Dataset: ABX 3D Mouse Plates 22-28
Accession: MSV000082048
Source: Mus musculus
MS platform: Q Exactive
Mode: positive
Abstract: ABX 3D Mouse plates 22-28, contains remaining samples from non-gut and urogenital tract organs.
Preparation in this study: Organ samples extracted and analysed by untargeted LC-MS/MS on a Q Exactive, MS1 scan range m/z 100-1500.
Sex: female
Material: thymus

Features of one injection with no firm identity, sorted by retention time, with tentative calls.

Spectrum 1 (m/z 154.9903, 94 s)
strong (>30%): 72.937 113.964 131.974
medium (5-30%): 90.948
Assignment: Reads as inorganic or metal-containing ion. (p = 0.80)

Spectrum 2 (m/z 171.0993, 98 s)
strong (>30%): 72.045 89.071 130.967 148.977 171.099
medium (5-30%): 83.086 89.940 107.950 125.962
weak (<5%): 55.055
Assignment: Unassigned.

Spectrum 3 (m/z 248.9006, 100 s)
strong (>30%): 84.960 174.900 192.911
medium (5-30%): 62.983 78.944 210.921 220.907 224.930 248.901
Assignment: Reads as inorganic or metal-containing ion. (p = 0.80)

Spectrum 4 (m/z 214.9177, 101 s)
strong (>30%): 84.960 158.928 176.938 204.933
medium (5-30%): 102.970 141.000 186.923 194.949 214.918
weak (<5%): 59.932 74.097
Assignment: Reads as inorganic or metal-containing ion. (p = 0.80)

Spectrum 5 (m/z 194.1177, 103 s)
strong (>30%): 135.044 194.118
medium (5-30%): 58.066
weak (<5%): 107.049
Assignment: Tentatively (4-carboxyphenyl)methyl-trimethylazanium, C[N+](C)(C)Cc1ccc(C(=O)O)cc1 (C11H16NO2, [M]+). (p = 0.58).
Annotated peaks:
- 194.118 = C11H16NO2+ (precursor)
- 135.044 = C8H7O2+ (loss of C3H9N)
- 107.049 = C7H7O+ (loss of C4H9NO)
- 58.066 = C3H8N+
Ranked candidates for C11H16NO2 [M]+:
- (4-carboxyphenyl)methyl-trimethylazanium, C[N+](C)(C)Cc1ccc(C(=O)O)cc1 (0.58)
- (3-carboxyphenyl)methyl-trimethylazanium, C[N+](C)(C)Cc1cccc(C(=O)O)c1 (0.06)
- other (0.36)

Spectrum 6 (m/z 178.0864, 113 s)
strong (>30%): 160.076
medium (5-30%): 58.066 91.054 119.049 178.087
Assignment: [M+H]+ of C10H11NO2, probably 5-Hydroxytryptophol, OCCc1c[nH]c2ccc(O)cc12. (p = 0.74).
Annotated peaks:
- 178.087 = C10H12NO2+ (precursor)
- 160.076 = C10H10NO+ (loss of H2O)
- 119.049 = C8H7O+ (loss of C2H5NO)
- 91.054 = C7H7+ (loss of C3H5NO2)
- 58.066 = C3H8N+
Ranked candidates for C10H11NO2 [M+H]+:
- 5-Hydroxytryptophol, OCCc1c[nH]c2ccc(O)cc12 (0.74)
- other (0.26)

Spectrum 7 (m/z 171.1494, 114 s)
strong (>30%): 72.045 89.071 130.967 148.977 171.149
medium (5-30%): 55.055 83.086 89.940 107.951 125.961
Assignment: Ion formula probably C9H19N2O+. (p = 0.86).
Annotated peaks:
- 171.149 = C9H19N2O+ (precursor)
- 89.071 = C3H9N2O+ (loss of C6H10)
- 83.086 = C6H11+ (loss of C3H8N2O)
- 72.045 = C3H6NO+ (loss of C6H13N)
- 55.055 = C4H7+

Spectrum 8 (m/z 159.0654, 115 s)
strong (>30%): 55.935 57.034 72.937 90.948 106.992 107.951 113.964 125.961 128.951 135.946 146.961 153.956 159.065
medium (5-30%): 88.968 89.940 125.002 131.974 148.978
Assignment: Ion formula probably C7H11O4+. This scan alone may not settle the call. Much of the strong signal is not assigned to this ion.

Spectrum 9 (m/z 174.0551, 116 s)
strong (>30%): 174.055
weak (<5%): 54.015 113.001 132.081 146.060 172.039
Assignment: The ion is C10H8NO2+. This scan alone may not settle the call.

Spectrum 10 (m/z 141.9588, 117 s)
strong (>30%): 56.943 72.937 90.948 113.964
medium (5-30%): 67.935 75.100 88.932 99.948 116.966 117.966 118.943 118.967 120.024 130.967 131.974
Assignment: Reads as inorganic or metal-containing ion. (p = 0.80)

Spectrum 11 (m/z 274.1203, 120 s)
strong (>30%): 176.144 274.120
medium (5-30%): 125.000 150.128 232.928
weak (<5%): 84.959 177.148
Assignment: Candidate ion formulas, none certain: C12H21NO4P+ (60% of fragment height). Mass differences fit H3PO4 to 176.144. Small ions: 150.128 C10H16N+.

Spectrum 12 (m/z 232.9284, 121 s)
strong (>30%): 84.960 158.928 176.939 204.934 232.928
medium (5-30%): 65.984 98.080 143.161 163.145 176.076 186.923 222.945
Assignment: Reads as inorganic or metal-containing ion. (p = 0.80)

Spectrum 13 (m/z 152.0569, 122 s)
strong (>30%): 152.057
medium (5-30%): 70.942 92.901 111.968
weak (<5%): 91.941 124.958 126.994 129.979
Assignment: Reads as inorganic or metal-containing ion. (p = 0.80)

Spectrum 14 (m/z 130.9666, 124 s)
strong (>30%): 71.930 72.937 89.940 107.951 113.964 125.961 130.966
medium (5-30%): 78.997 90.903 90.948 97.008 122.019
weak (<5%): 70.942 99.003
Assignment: Reads as iron adduct ion (FeC2H5NO2+). (p = 0.97)

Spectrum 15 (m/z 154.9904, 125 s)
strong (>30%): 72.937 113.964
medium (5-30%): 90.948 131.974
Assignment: Reads as inorganic or metal-containing ion. (p = 0.80)
